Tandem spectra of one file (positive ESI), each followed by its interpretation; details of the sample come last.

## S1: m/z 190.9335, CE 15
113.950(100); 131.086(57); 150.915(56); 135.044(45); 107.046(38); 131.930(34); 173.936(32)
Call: Likely inorganic or metal-containing ion. A better scan would help confirm this. Eluted at 0.4 min.

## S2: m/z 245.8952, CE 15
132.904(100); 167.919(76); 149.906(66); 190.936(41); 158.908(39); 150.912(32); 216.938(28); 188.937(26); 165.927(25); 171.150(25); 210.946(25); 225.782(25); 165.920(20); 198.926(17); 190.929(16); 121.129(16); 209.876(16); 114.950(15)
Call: Likely inorganic or metal-containing ion. A better scan would help confirm this. Eluted at 0.4 min.

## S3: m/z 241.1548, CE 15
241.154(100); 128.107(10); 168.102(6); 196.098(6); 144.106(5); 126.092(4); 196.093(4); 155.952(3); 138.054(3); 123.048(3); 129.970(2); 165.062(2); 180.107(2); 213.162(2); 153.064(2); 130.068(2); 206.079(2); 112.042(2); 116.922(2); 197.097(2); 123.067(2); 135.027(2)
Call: Best ion formula, uncertain: C12H21N2O3+. A better scan would help confirm this. Eluted at 0.9 min.

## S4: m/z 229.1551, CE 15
229.155(100) "C11H21N2O3+ precursor"; 142.087(54) "C7H12NO2+"; 114.056(5) "C5H8NO2+"; 124.076(5) "C7H10NO+"; 114.091(4) "C6H12NO+"; 184.095(3); 170.086(2); 143.091(2); 184.100(2); 126.094(1); 117.995(1); 219.038(1); 128.069(1); 152.832(1); 186.106(1); 143.094(1); 113.107(1); 137.107(1); 144.868(1); 136.093(1); 214.104(1); 166.967(1)
Call: Tentatively Tmap, CC(C(=O)N1CCCC1C(=O)[O-])[N+](C)(C)C (C11H21N2O3, [M]+). Eluted at 1.1 min.
Ranked candidates: Tmap, CC(C(=O)N1CCCC1C(=O)[O-])[N+](C)(C)C as [M]+, p=0.67; C[N+](C)(C)CCC(=O)N1CCCC1C(=O)O as [M]+ (in silico), p=0.03; other, p=0.30

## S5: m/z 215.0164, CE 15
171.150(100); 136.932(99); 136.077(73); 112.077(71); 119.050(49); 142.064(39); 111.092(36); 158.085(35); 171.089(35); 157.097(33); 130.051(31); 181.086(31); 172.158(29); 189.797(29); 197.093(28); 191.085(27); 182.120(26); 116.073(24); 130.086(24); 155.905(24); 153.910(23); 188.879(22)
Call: Not annotated. Eluted at 1.2 min.

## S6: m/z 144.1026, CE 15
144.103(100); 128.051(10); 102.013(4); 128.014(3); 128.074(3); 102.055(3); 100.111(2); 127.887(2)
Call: Ion formula C7H14NO2+; adduct and structure open. A better scan would help confirm this. Eluted at 1.2 min.

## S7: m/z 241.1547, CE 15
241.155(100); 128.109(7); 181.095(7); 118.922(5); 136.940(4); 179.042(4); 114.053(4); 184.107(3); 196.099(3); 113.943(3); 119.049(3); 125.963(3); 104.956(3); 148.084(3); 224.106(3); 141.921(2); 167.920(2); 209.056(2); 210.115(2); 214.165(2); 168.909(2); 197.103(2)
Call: Best ion formula, uncertain: C12H21N2O3+. A better scan would help confirm this. Eluted at 1.5 min.

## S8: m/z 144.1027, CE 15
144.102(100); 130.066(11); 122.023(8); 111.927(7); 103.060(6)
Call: Best ion formula, uncertain: C7H14NO2+. Eluted at 1.5 min.

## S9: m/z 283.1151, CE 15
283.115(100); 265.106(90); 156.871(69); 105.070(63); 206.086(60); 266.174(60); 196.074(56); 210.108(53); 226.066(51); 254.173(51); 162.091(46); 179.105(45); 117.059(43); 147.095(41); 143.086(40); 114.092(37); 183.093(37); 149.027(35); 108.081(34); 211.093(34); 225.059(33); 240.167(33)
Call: Mass differences fit H2O to 265.106. Small ions: 143.086 C11H11+, 108.081 C7H10N+, 105.070 C8H9+. Eluted at 2.2 min.

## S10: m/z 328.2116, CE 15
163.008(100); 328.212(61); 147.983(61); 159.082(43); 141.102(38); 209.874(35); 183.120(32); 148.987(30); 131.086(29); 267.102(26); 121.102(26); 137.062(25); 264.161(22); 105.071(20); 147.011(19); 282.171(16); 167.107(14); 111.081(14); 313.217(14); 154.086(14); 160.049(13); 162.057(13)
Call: Mass differences fit C2H6O to 282.171. Small ions: 131.086 C10H11+, 121.102 C9H13+, 111.081 C7H11O+, 105.071 C8H9+. Eluted at 2.8 min.

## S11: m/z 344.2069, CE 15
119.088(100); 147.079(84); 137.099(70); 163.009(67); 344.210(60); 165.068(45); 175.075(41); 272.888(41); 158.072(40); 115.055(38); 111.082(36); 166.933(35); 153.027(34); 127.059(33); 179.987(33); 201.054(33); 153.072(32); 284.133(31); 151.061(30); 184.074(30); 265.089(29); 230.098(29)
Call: Small ions: 115.055 C9H7+. Eluted at 2.9 min.

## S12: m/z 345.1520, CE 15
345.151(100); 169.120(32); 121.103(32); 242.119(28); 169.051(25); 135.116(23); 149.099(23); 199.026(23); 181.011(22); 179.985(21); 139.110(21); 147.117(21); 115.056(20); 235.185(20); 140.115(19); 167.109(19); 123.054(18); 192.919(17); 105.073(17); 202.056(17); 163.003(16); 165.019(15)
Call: Best ion formula, uncertain: C14H26NaO8+. A better scan would help confirm this. Much of the strong signal is not assigned to this ion. Eluted at 3.1 min.

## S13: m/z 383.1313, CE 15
207.100(100) "C10H16NaO3+"; 209.115(29) "C10H18NaO3+"; 383.127(14) "C16H24NaO9+ precursor"; 208.104(8); 211.130(8) "C10H20NaO3+"; 199.022(5) "C6H8NaO6+"; 189.112(5) "C9H17O4+"; 211.096(4); 156.962(3); 324.030(3); 210.121(3); 162.093(3); 110.074(3); 168.082(2); 179.134(2); 209.926(2); 203.065(2); 133.101(2); 177.061(2); 245.995(2); 305.072(2); 217.120(2)
Call: Ion C16H24NaO9+, likely [M+Na]+ of C16H24O9; structure open. Eluted at 3.7 min.

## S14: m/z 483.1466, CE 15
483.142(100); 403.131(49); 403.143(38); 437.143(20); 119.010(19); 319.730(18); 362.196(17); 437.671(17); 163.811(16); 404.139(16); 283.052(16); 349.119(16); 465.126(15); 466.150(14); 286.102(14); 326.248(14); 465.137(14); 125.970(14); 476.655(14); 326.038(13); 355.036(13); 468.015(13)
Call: Best ion formula, uncertain: C20H28NaO12+. A better scan would help confirm this. Much of the strong signal is not assigned to this ion. Eluted at 4.0 min.

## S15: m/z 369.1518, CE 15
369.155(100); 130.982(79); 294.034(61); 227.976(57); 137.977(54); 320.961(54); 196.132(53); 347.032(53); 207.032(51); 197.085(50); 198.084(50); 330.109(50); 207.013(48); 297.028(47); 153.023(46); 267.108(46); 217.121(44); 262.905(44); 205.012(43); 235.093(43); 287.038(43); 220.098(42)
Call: Best ion formula, uncertain: C16H26NaO8+. A better scan would help confirm this. Much of the strong signal is not assigned to this ion. Eluted at 4.1 min.

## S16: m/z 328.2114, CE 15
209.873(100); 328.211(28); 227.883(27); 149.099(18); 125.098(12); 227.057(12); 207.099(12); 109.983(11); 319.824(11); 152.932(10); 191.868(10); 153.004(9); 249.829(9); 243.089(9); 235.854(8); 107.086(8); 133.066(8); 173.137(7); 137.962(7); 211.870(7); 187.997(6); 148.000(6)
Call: Best ion formula, uncertain: C17H30NO5+. This spectrum alone may not be enough to confirm it. Much of the strong signal is not assigned to this ion. Eluted at 4.2 min.

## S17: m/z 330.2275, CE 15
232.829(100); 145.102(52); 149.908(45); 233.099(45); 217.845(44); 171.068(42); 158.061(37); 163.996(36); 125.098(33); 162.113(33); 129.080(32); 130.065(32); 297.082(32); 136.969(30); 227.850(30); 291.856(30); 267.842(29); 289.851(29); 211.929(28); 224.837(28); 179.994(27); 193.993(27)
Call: Ion formula C17H32NO5+; adduct and structure open. A better scan would help confirm this. Much of the strong signal is not assigned to this ion. Eluted at 4.5 min.

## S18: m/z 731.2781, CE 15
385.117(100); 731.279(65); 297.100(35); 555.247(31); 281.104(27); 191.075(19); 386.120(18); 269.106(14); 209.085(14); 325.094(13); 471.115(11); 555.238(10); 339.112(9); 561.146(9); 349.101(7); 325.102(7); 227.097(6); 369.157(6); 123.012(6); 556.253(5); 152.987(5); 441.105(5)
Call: Mass differences fit C6H8O6 to 555.247. Eluted at 4.6 min.

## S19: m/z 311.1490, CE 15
209.872(100); 107.086(98) "C8H11+"; 105.071(80) "C8H9+"; 129.072(45); 163.111(38) "C11H15O+"; 143.086(38) "C11H11+"; 147.117(35) "C11H15+"; 177.127(33) "C12H17O+"; 236.139(33); 119.086(32) "C9H11+"; 211.871(31); 159.115(29); 108.091(28); 133.104(28); 135.082(27); 123.080(26) "C8H11O+"; 128.170(26); 166.077(24); 227.887(24); 145.102(24) "C11H13+"; 209.088(23); 163.042(23)
Call: Best ion formula, uncertain: C16H23O6+. Eluted at 4.6 min.

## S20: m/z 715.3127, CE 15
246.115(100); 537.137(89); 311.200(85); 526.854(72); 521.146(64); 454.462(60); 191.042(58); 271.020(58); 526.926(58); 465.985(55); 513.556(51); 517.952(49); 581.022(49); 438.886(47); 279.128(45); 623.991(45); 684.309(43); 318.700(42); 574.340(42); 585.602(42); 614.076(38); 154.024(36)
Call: Best ion formula, uncertain: C32H53NNaO13S+. The selected precursor is its M+1 isotope peak. Eluted at 4.6 min.

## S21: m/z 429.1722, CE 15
253.142(100) "C12H22NaO4+"; 304.081(42); 180.102(19); 306.097(19); 149.129(19); 217.109(15) "C10H17O5+"; 253.134(14); 304.797(14); 153.017(14) "C5H6NaO4+"; 297.024(13); 191.145(13) "C13H19O+"; 169.931(12); 133.047(11); 191.075(11); 254.150(11); 305.084(11); 255.097(10); 341.131(10); 222.970(10) "C3H4NaO10+"; 303.088(9); 339.966(9); 405.363(9)
Call: Ion formula C18H30NaO10+; adduct and structure open. A better scan would help confirm this. Eluted at 4.7 min.

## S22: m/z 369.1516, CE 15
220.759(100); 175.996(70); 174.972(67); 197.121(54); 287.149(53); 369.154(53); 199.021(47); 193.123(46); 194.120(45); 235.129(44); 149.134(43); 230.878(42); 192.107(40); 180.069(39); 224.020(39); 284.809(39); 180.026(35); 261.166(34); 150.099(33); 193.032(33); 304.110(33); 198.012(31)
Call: Best ion formula, uncertain: C16H26NaO8+. A better scan would help confirm this. Much of the strong signal is not assigned to this ion. Eluted at 4.7 min.

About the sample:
Acquired on: Waters SYNAPT G2-S
